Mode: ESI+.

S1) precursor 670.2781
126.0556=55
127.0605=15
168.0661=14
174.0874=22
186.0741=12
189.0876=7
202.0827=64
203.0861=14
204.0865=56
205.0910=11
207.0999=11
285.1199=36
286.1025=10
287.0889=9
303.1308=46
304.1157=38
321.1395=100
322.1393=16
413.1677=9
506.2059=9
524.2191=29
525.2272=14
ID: Neutral losses: C6H10O4 to 524.2191. Low-mass fragments fit 174.0874 C6H12N3O3+. Observed at 24 s.

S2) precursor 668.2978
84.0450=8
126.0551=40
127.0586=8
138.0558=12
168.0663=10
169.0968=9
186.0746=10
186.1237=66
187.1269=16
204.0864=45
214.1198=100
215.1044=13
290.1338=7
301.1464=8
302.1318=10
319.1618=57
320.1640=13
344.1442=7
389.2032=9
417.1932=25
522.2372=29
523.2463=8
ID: Low-mass fragments fit 169.0968 C8H13N2O2+, 126.0551 C6H8NO2+. Observed at 45 s.

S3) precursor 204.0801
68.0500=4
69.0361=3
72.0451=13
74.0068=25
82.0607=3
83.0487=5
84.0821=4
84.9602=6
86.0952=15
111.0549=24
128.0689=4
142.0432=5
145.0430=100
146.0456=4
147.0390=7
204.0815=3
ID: Low-mass fragments fit 111.0549 C5H7N2O+. Candidate ion formulas, none certain: C7H14N3O2S+ (score 0.27, explains 40%). Observed at 50 s.

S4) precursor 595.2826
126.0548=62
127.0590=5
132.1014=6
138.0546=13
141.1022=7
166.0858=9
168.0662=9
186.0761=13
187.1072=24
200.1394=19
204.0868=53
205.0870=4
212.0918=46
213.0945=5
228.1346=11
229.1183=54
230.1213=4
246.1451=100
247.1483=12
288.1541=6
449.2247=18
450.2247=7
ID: Neutral losses: C6H10O4 to 449.2247. Assigned ions: 246.1451 C10H20N3O4+, 229.1183 C10H17N2O4+, 212.0918 C10H14NO4+, 204.0868 C8H14NO5+, 187.1072 C8H15N2O3+, 126.0548 C6H8NO2+. C24H43N4O13+; most likely C24H42N4O13 as [M+H]+. No structure assigned. (p = 0.86). Observed at 143 s.

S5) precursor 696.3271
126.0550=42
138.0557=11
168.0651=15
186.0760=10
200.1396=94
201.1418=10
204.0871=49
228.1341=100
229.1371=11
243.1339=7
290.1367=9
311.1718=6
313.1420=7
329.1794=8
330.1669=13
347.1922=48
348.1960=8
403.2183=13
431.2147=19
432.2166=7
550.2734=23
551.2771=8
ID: Peaks explained: 347.1922 C14H27N4O6+, 228.1341 C10H18N3O3+, 200.1396 C9H18N3O2+, 126.0550 C6H8NO2+. C28H50N5O15+; most likely C28H49N5O15 as [M+H]+. No structure assigned. (p = 0.80). Observed at 143 s.
Ranked candidates for C28H49N5O15 [M+H]+: CC(=O)NC1C(NC(=O)CC(N)C(=O)NC(CC(C)C)C(=O)NC(C(=O)O)C(C)OC2OC(C)C(O)C(O)C2O)OC(CO)C(O)C1O (in silico), p=12%; none of these, p=88%

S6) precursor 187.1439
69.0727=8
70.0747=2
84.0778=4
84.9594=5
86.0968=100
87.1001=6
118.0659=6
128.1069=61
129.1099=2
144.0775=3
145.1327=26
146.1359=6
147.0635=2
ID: Neutral losses: C2H2O to 145.1327. Composition C9H19N2O2+; not identified further. A better scan would help confirm this. (p = 0.92). Observed at 145 s.

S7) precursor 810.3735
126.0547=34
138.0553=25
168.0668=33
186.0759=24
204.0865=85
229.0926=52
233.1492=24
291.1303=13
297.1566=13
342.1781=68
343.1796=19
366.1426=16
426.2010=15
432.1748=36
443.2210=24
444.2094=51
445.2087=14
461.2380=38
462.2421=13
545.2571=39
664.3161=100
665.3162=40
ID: Neutral losses: C6H10O4 to 664.3161. Low-mass fragments fit 138.0553 C7H8NO2+, 126.0547 C6H8NO2+. Observed at 147 s.

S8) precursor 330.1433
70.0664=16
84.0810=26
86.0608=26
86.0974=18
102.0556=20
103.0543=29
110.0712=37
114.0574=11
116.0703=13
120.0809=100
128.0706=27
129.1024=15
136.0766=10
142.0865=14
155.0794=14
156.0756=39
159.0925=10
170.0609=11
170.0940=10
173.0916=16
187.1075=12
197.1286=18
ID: Low-mass fragments fit 128.0706 C6H10NO2+, 120.0809 C8H10N+, 110.0712 C5H8N3+, 103.0543 C8H7+, 84.0810 C5H10N+. Possible markers: 120.0809 (phenylalanine immonium), 110.0712 (histidine immonium), 84.0810 (lysine or pipecolate immonium). Observed at 150 s.

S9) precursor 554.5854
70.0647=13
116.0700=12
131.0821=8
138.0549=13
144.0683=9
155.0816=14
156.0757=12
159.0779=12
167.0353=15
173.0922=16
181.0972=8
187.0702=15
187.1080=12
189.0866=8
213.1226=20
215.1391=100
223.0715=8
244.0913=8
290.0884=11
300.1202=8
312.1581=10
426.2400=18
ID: Low-mass fragments fit 173.0922 C7H13N2O3+, 155.0816 C7H11N2O2+, 138.0549 C7H8NO2+, 70.0647 C4H8N+. Observed at 157 s.

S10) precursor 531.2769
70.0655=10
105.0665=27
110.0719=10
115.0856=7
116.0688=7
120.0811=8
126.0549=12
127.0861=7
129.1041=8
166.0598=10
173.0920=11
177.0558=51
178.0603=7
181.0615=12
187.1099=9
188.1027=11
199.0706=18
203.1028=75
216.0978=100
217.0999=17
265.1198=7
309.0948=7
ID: C22H39N6O9+; most likely C22H38N6O9 as [M+H]+. No structure assigned. Class: Polypeptides. A better scan would help confirm this. (p = 0.91). Observed at 158 s.

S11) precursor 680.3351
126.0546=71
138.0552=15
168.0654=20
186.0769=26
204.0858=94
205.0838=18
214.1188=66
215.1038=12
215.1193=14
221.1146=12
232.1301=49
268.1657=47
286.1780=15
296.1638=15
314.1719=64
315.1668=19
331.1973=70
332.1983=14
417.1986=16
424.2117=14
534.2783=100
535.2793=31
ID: Neutral losses: C6H10O4 to 534.2783. Low-mass fragments fit 168.0654 C8H10NO3+, 138.0552 C7H8NO2+, 126.0546 C6H8NO2+. Observed at 161 s.

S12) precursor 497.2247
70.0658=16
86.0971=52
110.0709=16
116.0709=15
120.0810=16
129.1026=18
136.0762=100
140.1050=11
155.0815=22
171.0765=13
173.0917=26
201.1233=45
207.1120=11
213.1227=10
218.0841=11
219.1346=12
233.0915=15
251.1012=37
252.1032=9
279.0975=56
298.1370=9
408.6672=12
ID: Fragment formulas: 279.0975 C13H15N2O5+, 136.0762 C8H10NO+. Tentative composition C22H33N4O9+. (p = 0.53). Observed at 164 s.

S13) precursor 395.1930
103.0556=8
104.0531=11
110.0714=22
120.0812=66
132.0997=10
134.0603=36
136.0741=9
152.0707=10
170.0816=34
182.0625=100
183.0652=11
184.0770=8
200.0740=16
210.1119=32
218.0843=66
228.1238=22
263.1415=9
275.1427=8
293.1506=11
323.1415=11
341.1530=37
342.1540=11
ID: Tentative composition C18H27N4O6+. A better scan would help confirm this. (p = 0.84). Observed at 174 s.

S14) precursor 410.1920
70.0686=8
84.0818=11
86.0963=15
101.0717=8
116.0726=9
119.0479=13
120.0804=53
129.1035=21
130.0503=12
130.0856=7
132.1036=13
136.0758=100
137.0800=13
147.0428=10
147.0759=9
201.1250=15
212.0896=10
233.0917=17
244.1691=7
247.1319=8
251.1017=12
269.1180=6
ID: Fragments: 233.0917 C12H13N2O3+, 136.0758 C8H10NO+, 120.0804 C8H10N+, 86.0963 C5H12N+. Tentatively Tyr-Asp-Leu, CC(C)CC(NC(=O)C(CC(=O)O)NC(=O)C(N)Cc1ccc(O)cc1)C(=O)O or a related isomer (C19H27N3O7, [M+H]+). (p = 0.50). Observed at 179 s.
Ranked candidates for C19H27N3O7 [M+H]+: Tyr-Asp-Leu, CC(C)CC(NC(=O)C(CC(=O)O)NC(=O)C(N)Cc1ccc(O)cc1)C(=O)O, p=21%; Tyr-Asp-Ile, CCC(C)C(NC(=O)C(CC(=O)O)NC(=O)C(N)Cc1ccc(O)cc1)C(=O)O, p=15%; Asp-Tyr-Ile, CCC(C)C(NC(=O)C(Cc1ccc(O)cc1)NC(=O)C(N)CC(=O)O)C(=O)O, p=11%; Tyr-Leu-Asp, CC(C)CC(NC(=O)C(N)Cc1ccc(O)cc1)C(=O)NC(CC(=O)O)C(=O)O, p=8%; Asp-Tyr-Leu, CC(C)CC(NC(=O)C(Cc1ccc(O)cc1)NC(=O)C(N)CC(=O)O)C(=O)O, p=5%; none of these, p=40%

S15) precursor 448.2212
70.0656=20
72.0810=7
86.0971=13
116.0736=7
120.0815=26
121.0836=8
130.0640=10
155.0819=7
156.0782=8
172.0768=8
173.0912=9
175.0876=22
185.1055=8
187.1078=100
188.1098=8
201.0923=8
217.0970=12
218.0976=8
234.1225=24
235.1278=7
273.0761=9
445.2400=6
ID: Low-mass fragments fit 155.0819 C7H11N2O2+, 72.0810 C4H10N+, 70.0656 C4H8N+. Possible markers: 70.0656 (proline immonium). Observed at 179 s.

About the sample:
Species: Acinonyx jubatus
Instrument: maXis
Sample: treatment: original diet (Special Beef); material: feces; method: C18 positive ESI maXis; health: healthy
Title: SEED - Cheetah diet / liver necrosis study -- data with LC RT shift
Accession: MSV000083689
